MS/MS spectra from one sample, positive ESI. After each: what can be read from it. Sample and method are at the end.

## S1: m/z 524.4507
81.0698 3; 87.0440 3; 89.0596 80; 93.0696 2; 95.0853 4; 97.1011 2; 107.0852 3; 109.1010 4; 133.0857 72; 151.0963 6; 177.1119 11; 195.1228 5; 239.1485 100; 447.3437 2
C28H62NO7+; most likely C28H58O7 as [M+NH4]+. No structure assigned. Estimated probability 0.78. RT = 680 s.
Assigned peaks: 109.1010 C8H13+; 151.0963 C6H15O4+; 195.1228 C8H19O5+; 239.1485 C10H23O6+
Structure candidates for C28H58O7 [M+NH4]+, most likely first: 0.24 CCCCCCCCCCCCCCCCOCCOCCOCCOCCOCCOCCO; 0.03 CCCCCCCCCCCCCCCCC(O)COCCOCCOCCOCCOCCO (in silico); 0.73 something else

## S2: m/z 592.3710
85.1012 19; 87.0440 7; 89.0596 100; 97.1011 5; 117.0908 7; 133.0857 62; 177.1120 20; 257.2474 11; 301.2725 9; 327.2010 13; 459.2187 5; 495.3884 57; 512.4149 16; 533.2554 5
Tentatively CCCCCCCCCCCCOCCOCCOCCOCCOCCOCCOCCOS(=O)(=O)O or a related isomer (C26H54O11S, [M+NH4]+). Likely class: Organic sulfuric acids and derivatives. Estimated probability 0.57. RT = 682 s.
Assigned peaks: 85.1012 C6H13+; 87.0440 C4H7O2+; 89.0596 C4H9O2+; 97.1011 C7H13+; 117.0908 C6H13O2+; 177.1120 C8H17O4+; 257.2474 C16H33O2+; 301.2725 C18H37O3+; 327.2010 C14H31O8+; 495.3884 C26H55O8+ (loss of H3NO3S)
Structure candidates for C26H54O11S [M+NH4]+, most likely first: 0.57 CCCCCCCCCCCCOCCOCCOCCOCCOCCOCCOCCOS(=O)(=O)O; 0.43 something else

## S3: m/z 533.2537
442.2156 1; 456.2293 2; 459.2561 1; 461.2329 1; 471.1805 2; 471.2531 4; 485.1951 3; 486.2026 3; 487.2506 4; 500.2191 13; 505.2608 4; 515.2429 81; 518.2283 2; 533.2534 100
C33H33N4O3+; most likely C33H32N4O3 as [M+H]+. No structure assigned. Likely class: Tetrapyrroles and derivatives. Estimated probability 0.81. RT = 683 s.
Assigned peaks: 471.2531 C32H31N4+ (loss of CH2O3); 500.2191 C32H28N4O2+•; 505.2608 C32H33N4O2+ (loss of CO); 515.2429 C33H31N4O2+ (loss of H2O); 533.2534 C33H33N4O3+ (precursor)

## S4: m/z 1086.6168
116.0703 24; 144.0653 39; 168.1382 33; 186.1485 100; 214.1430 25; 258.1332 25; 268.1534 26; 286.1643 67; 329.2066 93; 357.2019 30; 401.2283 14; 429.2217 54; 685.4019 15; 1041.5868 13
C51H88N7O18+; most likely C51H84N6O18 as [M+NH4]+. No structure assigned. Estimated probability 0.71. RT = 684 s.
Assigned peaks: 116.0703 C5H10NO2+; 144.0653 C6H10NO3+; 168.1382 C10H18NO+; 186.1485 C10H20NO2+; 214.1430 C11H20NO3+; 258.1332 C12H20NO5+; 268.1534 C14H22NO4+; 286.1643 C14H24NO5+

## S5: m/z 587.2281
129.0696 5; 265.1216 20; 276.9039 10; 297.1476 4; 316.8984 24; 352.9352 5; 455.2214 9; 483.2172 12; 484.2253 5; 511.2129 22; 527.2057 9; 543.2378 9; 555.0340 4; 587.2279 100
Ion formula probably C35H31N4O5+. A better scan would help confirm this. Estimated probability 0.73. RT = 685 s.
Assigned peaks: 129.0696 C10H9+; 265.1216 C18H17O2+; 297.1476 C19H21O3+; 484.2253 C34H30NO2+; 511.2129 C33H27N4O2+ (loss of C2H4O3); 527.2057 C33H27N4O3+ (loss of C2H4O2); 543.2378 C34H31N4O3+ (loss of CO2); 587.2279 C35H31N4O5+ (precursor)
Structure candidates for C35H30N4O5 [M+H]+, most likely first: 0.27 C=CC1=C(C)c2cc3[nH]c(c(C=CC(=O)O)c3C)c3c4nc(cc5[nH]c(cc1n2)c(C)c5C=C)C(C)=C4C(=O)C3C(=O)OC; 0.73 something else

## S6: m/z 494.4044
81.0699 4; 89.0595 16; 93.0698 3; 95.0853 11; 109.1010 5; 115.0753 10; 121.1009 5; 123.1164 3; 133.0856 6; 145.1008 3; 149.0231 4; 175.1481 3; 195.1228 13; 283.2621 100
C26H56NO7+; most likely C26H52O7 as [M+NH4]+. No structure assigned. Some main peaks are unassigned, so the spectrum may be mixed. RT = 686 s

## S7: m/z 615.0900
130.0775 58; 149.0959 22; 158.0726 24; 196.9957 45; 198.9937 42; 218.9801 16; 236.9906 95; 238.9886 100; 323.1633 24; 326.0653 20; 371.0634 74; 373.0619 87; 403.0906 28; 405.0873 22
Small ions: 149.0959 C10H13O+. Formula: undetermined. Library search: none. RT = 687 s

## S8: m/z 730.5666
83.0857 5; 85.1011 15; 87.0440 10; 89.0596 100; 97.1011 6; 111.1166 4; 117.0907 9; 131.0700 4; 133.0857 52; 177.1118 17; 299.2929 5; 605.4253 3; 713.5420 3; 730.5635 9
Tentatively CCCCCCCCCCCCCCCOCCOCCOCCOCCOCCOCCOCCOCCOCCOCCOCCO or a related isomer (C37H76O12, [M+NH4]+). Likely class: Organooxygen compounds. Estimated probability 0.52. RT = 688 s.
Assigned peaks: 83.0857 C6H11+; 85.1011 C6H13+; 87.0440 C4H7O2+; 89.0596 C4H9O2+; 97.1011 C7H13+; 117.0907 C6H13O2+; 177.1118 C8H17O4+; 299.2929 C19H39O2+; 730.5635 C37H80NO12+ (precursor)
Structure candidates for C37H76O12 [M+NH4]+, most likely first: 0.41 CCCCCCCCCCCCCCCOCCOCCOCCOCCOCCOCCOCCOCCOCCOCCOCCO; 0.59 something else

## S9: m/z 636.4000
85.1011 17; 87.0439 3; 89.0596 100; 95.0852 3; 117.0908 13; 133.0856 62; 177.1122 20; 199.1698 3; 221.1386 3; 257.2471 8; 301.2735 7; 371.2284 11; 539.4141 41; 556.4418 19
Likely CCCCCCCCCCCCOCCOCCOCCOCCOCCOCCOCCOCCOS(=O)(=O)O or a close isomer (C28H58O12S, [M+NH4]+). Likely class: Organic sulfuric acids and derivatives. Estimated probability 0.72. RT = 688 s.
Assigned peaks: 85.1011 C6H13+; 89.0596 C4H9O2+; 117.0908 C6H13O2+; 177.1122 C8H17O4+; 257.2471 C16H33O2+; 301.2735 C18H37O3+; 371.2284 C16H35O9+; 539.4141 C28H59O9+ (loss of H3NO3S)
Structure candidates for C28H58O12S [M+NH4]+, most likely first: 0.72 CCCCCCCCCCCCOCCOCCOCCOCCOCCOCCOCCOCCOS(=O)(=O)O; 0.28 something else

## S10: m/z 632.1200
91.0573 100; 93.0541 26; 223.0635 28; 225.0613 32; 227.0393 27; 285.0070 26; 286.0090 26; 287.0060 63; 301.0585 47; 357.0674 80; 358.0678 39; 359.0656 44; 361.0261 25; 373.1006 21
Small ions: 93.0541 C3H9O3+. Formula: undetermined. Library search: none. RT = 688 s

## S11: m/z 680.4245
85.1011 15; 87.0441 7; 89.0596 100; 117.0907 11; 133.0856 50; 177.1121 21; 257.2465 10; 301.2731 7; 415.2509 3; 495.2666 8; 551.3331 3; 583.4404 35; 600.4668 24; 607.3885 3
Tentatively CCCCCCCCCCCCOCCOCCOCCOCCOCCOCCOCCOCCOCCOS(=O)(=O)O or a related isomer (C30H62O13S, [M+NH4]+). Likely class: Organic sulfuric acids and derivatives. Estimated probability 0.59. RT = 688 s.
Assigned peaks: 85.1011 C6H13+; 87.0441 C4H7O2+; 89.0596 C4H9O2+; 117.0907 C6H13O2+; 177.1121 C8H17O4+; 257.2465 C16H33O2+; 301.2731 C18H37O3+; 583.4404 C30H63O10+ (loss of H3NO3S)
Structure candidates for C30H62O13S [M+NH4]+, most likely first: 0.59 CCCCCCCCCCCCOCCOCCOCCOCCOCCOCCOCCOCCOCCOS(=O)(=O)O; 0.41 something else

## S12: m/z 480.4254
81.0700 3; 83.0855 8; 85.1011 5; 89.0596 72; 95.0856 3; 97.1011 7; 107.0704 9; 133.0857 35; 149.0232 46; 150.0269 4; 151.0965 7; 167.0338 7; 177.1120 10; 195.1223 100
Ion formula probably C26H58NO6+. Estimated probability 0.50. RT = 689 s.
Assigned peaks: 83.0855 C6H11+; 85.1011 C6H13+; 97.1011 C7H13+; 107.0704 C4H11O3+; 151.0965 C6H15O4+; 195.1223 C8H19O5+
Structure candidates for C26H54O6 [M+NH4]+, most likely first: 0.10 2-[2-[2-[2-(2-hexadecoxyethoxy)ethoxy]ethoxy]ethoxy]ethanol, CCCCCCCCCCCCCCCCOCCOCCOCCOCCOCCO; 0.90 something else

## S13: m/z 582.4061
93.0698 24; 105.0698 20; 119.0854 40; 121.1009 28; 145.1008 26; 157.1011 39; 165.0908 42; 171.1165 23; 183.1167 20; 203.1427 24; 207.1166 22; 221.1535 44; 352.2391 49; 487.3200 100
Small ions: 171.1165 C13H15+, 157.1011 C12H13+, 119.0854 C9H11+, 105.0698 C8H9+, 93.0698 C7H9+. Formula: undetermined. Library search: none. RT = 689 s

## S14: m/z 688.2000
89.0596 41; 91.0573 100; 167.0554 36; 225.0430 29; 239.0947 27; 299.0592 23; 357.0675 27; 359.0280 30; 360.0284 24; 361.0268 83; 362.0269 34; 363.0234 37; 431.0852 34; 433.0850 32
Small ions: 89.0596 C4H9O2+. Formula: undetermined. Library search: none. RT = 689 s

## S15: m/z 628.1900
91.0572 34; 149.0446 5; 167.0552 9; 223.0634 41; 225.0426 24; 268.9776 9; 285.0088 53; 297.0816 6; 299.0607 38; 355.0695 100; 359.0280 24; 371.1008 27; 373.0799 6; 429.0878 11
Likely siloxane background ion. Estimated probability 0.95. RT = 690 s
